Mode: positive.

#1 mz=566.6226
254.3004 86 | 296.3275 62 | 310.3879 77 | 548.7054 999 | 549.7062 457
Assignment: Reads as inorganic or metal-containing ion. (p = 0.80). Retention 69.1 min.

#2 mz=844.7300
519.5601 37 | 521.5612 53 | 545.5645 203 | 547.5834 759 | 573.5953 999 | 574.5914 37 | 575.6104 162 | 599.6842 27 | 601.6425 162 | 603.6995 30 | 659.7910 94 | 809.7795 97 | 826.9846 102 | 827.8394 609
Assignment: Ion formula probably C53H98NO6+. Retention 69.2 min.
Annotated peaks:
575.6104 = C40H79O+
573.5953 = C40H77O+
547.5834 = C38H75O+
545.5645 = C38H73O+

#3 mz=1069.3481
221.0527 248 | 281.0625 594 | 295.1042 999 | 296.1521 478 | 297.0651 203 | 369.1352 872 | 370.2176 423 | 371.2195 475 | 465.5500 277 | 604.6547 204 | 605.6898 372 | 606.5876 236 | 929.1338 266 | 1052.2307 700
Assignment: Reads as siloxane background ion. A better scan would help confirm this. (p = 0.93). Retention 69.1 min.

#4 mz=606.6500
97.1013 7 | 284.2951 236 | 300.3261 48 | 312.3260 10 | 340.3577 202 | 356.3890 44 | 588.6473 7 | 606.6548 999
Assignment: Ion formula probably C41H84NO+. (p = 0.67). Retention 69.1 min.
Possible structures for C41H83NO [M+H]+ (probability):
0.07 CCCCCCCCCCCCCCCCCCCCCC(=O)NCCCCCCCCCCCCCCCCCCC (in silico)
0.05 CCCCCCCCCCCCCCCCCCCCCCCNC(=O)CCCCCCCCCCCCCCCCC (in silico)
0.88 not listed
Annotated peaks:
606.6548 = C41H84NO+ precursor
356.3890 = C23H50NO+
340.3577 = C22H46NO+
312.3260 = C20H42NO+
300.3261 = C19H42NO+
284.2951 = C18H38NO+

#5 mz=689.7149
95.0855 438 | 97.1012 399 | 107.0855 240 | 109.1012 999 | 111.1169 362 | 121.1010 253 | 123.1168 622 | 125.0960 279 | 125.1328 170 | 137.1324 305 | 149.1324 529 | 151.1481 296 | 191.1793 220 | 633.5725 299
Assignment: Tentative formulas, best first: C47H93O2+ (88% of fragment height). The first would be C47H92O2 as [M+H]+. Assuming C47H93O2+: fragments: 191.1793 C14H23+, 151.1481 C11H19+, 149.1324 C11H17+, 137.1324 C10H17+, 125.1328 C9H17+, 125.0960 C8H13O+, 123.1168 C9H15+, 121.1010 C9H13+, 111.1169 C8H15+, 109.1012 C8H13+, 107.0855 C8H11+, 97.1012 C7H13+, 95.0855 C7H11+. Retention 69.4 min.

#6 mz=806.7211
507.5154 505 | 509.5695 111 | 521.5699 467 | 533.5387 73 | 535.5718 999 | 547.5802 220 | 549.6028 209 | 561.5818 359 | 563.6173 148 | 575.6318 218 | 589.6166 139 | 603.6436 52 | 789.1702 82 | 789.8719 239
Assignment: Composition C50H96NO6+; not identified further. Class: Glycerolipids. A better scan would help confirm this. (p = 0.97). Retention 69.5 min.
Annotated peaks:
603.6436 = C42H83O+
547.5802 = C38H75O+
507.5154 = C34H67O2+

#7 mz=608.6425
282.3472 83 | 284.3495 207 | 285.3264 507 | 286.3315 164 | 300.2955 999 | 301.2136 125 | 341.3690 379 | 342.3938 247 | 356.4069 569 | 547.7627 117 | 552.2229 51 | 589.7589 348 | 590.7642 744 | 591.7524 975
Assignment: Reads as inorganic or metal-containing ion. A better scan would help confirm this. (p = 0.64). Retention 69.1 min.

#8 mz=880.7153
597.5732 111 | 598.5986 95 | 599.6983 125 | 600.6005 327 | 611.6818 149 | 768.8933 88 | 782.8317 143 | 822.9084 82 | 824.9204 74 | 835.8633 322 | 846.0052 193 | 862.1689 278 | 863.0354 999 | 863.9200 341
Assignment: Ion formula probably C52H99NO7P+. Retention 69.5 min.

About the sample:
Species: Homo sapiens
Acquired on: LTQ Orbitrap Velos
Study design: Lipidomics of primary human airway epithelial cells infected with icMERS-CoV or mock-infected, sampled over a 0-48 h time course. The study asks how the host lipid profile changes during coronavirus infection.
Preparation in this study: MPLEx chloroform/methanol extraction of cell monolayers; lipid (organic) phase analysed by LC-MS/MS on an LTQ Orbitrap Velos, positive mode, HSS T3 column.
Sample metadata: method: lipidomics LC-MS/MS positive mode, HSS T3 column, LTQ Orbitrap Velos; material: primary human airway epithelial cells; treatment: mock infection; time: 0 h
Project: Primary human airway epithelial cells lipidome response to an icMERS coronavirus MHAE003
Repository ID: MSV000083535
